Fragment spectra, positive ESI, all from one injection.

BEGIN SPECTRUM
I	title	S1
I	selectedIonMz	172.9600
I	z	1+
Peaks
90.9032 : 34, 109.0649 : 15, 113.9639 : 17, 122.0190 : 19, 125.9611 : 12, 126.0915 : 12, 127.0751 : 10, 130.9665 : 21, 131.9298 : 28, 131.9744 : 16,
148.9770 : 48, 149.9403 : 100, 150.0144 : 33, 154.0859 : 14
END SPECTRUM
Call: Likely inorganic or metal-containing ion. Eluted at 0.8 min.

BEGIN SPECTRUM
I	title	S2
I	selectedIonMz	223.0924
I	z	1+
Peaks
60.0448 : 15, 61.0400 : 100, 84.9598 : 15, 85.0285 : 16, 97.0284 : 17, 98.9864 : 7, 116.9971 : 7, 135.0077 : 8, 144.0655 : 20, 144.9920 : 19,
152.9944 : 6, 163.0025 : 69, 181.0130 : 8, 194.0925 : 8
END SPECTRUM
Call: [M+H]+ of C7H14N2O6; a weak lead is NC(=O)NC1OC(CO)C(O)C(O)C1O or something close to it. Likely class: Organooxygen compounds. Eluted at 0.3 min.
Peaks: 144.0655: C6H10NO3+ (CH5NO3 lost) | 97.0284: C5H5O2+ | 85.0285: C4H5O2+ | 60.0448: C2H6NO+
Chance of each structure for C7H14N2O6 [M+H]+: NC(=O)NC1OC(CO)C(O)C(O)C1O, p=0.36 | not listed, p=0.64

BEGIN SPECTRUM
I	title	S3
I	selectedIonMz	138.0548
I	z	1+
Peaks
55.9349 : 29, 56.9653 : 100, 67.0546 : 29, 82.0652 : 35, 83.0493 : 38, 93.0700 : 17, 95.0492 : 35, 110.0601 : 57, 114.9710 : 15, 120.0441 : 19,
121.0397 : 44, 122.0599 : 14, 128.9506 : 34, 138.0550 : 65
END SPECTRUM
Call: The ion is C7H8NO2+. Eluted at 1.9 min.

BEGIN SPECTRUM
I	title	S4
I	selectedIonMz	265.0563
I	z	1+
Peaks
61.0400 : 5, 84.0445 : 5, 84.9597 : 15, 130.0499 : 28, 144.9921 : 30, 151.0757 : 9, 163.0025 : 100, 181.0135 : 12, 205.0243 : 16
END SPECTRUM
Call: Low-mass fragments fit 130.0499 C5H8NO3+, 84.0445 C4H6NO+. Formula candidates: C10H9N4O5+, score 0.46. Eluted at 3.0 min.

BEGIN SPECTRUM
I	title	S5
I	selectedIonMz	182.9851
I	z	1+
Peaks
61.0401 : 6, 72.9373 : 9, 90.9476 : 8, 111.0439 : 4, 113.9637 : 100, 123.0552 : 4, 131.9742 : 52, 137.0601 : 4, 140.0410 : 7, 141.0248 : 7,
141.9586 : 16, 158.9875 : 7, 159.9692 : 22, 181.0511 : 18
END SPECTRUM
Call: Likely inorganic or metal-containing ion. Eluted at 1.1 min.

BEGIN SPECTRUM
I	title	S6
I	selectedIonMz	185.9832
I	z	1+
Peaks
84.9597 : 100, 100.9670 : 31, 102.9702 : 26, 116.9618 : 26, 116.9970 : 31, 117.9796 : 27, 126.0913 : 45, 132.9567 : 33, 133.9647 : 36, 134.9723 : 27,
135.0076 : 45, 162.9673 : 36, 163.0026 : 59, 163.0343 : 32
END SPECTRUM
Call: Likely inorganic or metal-containing ion. Eluted at 0.2 min.

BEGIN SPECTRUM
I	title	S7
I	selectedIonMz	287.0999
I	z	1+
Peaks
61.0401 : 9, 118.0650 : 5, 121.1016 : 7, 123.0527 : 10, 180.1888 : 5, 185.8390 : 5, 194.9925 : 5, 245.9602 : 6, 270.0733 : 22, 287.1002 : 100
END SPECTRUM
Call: Best ion formula, uncertain: C13H16N2NaO4+. Eluted at 1.5 min.
Peaks: 287.1002: C13H16N2NaO4+ precursor | 270.0733: C13H13NNaO4+ (NH3 lost) | 123.0527: C4H8N2NaO+ | 121.1016: C9H13+ | 118.0650: C8H8N+

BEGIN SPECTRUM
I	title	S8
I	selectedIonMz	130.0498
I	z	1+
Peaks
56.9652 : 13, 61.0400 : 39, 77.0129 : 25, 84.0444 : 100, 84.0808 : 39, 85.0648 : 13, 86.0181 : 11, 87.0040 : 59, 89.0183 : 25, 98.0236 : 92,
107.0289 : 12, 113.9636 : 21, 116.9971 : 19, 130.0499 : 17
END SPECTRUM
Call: C5H8NO3+; most likely C5H7NO3 as [M+H]+. No structure assigned. Eluted at 2.3 min.

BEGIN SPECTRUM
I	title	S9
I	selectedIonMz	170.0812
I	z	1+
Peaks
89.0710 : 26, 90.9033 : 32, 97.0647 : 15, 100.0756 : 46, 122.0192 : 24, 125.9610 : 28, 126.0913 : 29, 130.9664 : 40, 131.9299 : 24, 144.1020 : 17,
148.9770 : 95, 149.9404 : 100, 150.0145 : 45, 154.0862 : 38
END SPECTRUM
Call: The ion is C8H12NO3+. A better scan would help confirm this. Some main peaks are unassigned, so the spectrum may be mixed. Eluted at 1.8 min.

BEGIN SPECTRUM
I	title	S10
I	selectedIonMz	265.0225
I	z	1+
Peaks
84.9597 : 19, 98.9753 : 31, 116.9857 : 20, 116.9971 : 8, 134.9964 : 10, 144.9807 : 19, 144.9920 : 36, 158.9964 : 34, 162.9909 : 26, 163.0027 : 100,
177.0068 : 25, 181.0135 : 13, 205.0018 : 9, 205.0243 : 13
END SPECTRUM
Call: Losses from the precursor: C6H12O6 to 84.9597. Eluted at 0.3 min.

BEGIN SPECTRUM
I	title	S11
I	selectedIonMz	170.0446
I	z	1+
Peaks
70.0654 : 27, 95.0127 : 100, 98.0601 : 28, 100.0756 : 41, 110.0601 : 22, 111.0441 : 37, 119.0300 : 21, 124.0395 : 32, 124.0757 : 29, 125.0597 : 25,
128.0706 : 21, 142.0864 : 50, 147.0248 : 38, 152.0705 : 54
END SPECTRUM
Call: Likely N-(2-furoyl)glycine, O=C(O)CNC(=O)c1ccco1 or a close isomer (C7H7NO4, [M+H]+). Some main peaks are unassigned, so the spectrum may be mixed. Eluted at 2.0 min.

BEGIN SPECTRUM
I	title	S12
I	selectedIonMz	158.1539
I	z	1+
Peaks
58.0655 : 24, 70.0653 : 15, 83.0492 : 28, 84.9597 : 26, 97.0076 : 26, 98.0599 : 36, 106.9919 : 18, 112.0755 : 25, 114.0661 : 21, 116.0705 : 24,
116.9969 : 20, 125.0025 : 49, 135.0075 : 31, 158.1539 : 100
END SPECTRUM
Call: C9H20NO+; most likely C9H19NO as [M+H]+. No structure assigned. Some main peaks are unassigned, so the spectrum may be mixed. Eluted at 0.3 min.

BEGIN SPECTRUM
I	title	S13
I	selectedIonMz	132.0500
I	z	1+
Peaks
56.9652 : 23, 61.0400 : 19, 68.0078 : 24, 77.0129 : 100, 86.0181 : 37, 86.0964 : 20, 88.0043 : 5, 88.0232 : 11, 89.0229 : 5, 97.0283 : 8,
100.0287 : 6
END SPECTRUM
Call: Unassigned. Eluted at 3.1 min.

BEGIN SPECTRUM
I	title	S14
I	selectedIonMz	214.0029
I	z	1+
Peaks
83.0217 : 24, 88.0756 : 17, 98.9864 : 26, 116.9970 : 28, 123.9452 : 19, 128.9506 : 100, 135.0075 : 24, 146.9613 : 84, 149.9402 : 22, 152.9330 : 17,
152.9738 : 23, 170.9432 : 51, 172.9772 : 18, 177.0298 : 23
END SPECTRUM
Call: Likely inorganic or metal-containing ion. Eluted at 0.4 min.

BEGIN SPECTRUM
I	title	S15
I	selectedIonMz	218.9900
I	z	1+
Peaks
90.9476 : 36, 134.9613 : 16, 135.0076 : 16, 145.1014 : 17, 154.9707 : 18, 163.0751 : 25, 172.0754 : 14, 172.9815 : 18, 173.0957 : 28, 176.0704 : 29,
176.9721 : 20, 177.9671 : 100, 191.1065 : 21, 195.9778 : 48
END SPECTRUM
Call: Likely inorganic or metal-containing ion. Eluted at 3.0 min.

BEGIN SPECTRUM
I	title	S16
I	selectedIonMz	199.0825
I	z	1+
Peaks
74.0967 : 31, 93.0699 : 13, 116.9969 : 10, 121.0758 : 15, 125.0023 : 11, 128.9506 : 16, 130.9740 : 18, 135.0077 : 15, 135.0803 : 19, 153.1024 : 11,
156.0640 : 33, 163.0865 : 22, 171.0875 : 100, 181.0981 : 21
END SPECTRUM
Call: C7H11N4O3+; most likely C7H10N4O3 as [M+H]+. No structure assigned. Eluted at 0.4 min.

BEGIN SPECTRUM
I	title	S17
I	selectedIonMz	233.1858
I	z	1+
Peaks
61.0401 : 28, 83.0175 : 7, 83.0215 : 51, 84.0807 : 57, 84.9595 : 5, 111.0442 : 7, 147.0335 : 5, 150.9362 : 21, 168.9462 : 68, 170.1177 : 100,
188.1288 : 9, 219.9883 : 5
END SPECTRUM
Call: Best ion formula, uncertain: C11H25N2O3+. Eluted at 2.5 min.
Peaks: 188.1288: C9H18NO3+ (C2H7N lost) | 170.1177: C9H16NO2+ (C2H9NO lost) | 111.0442: C6H7O2+ | 84.0807: C5H10N+

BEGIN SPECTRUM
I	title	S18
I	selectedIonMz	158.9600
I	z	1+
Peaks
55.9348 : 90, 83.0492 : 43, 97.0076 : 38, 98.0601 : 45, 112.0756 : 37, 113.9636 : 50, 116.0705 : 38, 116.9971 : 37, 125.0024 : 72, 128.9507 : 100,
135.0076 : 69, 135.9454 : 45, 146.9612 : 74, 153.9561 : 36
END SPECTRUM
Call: Likely inorganic or metal-containing ion. Eluted at 2.6 min.

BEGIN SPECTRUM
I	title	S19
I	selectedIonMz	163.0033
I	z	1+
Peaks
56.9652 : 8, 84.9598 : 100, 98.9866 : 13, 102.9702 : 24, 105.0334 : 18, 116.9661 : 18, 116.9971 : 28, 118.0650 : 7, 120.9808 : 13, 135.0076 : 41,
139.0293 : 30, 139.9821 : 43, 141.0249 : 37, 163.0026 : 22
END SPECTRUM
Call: Likely calcium adduct ion: CaC3H6N3ONa+. Eluted at 2.4 min.

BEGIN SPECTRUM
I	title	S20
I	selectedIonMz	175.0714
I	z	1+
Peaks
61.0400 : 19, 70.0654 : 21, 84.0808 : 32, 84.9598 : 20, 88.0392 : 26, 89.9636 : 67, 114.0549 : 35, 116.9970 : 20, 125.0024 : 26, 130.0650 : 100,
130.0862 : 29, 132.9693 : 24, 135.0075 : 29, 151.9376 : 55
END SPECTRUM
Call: Best ion formula, uncertain: C6H11N2O4+. This ion alone may not settle the call. Some main peaks are unassigned, so the spectrum may be mixed. Eluted at 0.3 min.

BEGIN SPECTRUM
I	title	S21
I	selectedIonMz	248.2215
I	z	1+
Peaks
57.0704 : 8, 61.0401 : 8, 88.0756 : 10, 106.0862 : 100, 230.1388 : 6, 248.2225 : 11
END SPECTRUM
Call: C13H30NO3+; most likely C13H29NO3 as [M+H]+. No structure assigned. Likely class: Organonitrogen compounds. Eluted at 2.2 min.
Peaks: 248.2225: C13H30NO3+ precursor | 106.0862: C4H12NO2+ | 88.0756: C4H10NO+ | 57.0704: C4H9+

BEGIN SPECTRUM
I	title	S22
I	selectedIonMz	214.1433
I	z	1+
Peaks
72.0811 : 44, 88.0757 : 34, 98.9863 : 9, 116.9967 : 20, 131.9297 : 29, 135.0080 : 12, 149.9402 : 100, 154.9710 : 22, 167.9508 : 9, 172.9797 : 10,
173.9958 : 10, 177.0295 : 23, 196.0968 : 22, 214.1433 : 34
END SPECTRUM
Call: Best ion formula, uncertain: C11H20NO3+. Some main peaks are unassigned, so the spectrum may be mixed. Eluted at 2.9 min.

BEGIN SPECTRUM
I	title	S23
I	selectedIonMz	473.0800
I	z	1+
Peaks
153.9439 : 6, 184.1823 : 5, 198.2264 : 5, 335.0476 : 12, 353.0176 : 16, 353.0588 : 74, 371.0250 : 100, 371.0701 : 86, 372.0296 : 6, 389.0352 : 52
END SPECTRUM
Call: Formula candidates: C25H17N2O6S+, score 0.27. Eluted at 2.3 min.

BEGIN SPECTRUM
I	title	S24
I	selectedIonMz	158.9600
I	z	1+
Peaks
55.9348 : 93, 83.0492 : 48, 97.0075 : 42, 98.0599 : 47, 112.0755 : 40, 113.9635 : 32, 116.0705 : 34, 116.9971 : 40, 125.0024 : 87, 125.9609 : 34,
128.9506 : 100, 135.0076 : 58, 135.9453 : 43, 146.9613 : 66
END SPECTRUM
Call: Likely inorganic or metal-containing ion. Eluted at 3.1 min.

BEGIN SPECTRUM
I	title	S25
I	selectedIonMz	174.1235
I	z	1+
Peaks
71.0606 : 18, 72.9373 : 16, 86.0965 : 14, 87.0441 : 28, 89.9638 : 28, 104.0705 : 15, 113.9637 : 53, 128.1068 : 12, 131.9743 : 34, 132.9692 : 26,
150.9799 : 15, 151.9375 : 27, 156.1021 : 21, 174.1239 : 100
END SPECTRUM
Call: The ion is C7H16N3O2+. A better scan would help confirm this. Eluted at 0.4 min.

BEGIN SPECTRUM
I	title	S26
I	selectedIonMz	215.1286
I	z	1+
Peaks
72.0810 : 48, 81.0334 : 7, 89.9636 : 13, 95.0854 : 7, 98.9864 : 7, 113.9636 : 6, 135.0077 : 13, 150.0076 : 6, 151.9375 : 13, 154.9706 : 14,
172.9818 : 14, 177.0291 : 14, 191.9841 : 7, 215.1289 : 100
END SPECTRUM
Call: Low-mass fragments fit 95.0854 C7H11+, 81.0334 C5H5O+, 72.0810 C4H10N+. Eluted at 2.2 min.

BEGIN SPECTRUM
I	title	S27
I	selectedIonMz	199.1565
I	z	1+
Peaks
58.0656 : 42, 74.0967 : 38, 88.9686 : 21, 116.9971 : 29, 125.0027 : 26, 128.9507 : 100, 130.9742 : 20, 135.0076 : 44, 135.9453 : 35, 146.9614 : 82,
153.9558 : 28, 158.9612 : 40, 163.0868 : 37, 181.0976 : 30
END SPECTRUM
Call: Low-mass fragments fit 74.0967 C4H12N+, 58.0656 C3H8N+. Eluted at 2.1 min.

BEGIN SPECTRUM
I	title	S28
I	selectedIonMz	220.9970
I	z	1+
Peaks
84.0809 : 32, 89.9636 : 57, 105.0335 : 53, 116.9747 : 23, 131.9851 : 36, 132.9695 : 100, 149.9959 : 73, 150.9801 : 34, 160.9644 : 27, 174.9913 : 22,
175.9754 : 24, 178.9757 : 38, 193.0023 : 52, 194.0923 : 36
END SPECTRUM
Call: Likely inorganic or metal-containing ion. A better scan would help confirm this. Eluted at 2.7 min.

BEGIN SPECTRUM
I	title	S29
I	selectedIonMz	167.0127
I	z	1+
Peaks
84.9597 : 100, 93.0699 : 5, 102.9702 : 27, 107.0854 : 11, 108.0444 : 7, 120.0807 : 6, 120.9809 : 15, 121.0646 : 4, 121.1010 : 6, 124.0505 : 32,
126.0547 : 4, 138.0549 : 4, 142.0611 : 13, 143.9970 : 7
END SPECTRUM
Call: Unknown. Eluted at 0.8 min.

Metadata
Instrument: Q Exactive
Method: C18 RP-UHPLC positive mode, Q Exactive
Run type: blank
Study: SEED Grants - - Urine
Keywords: GNPS, Urine, SEED Grants, Metabolomics
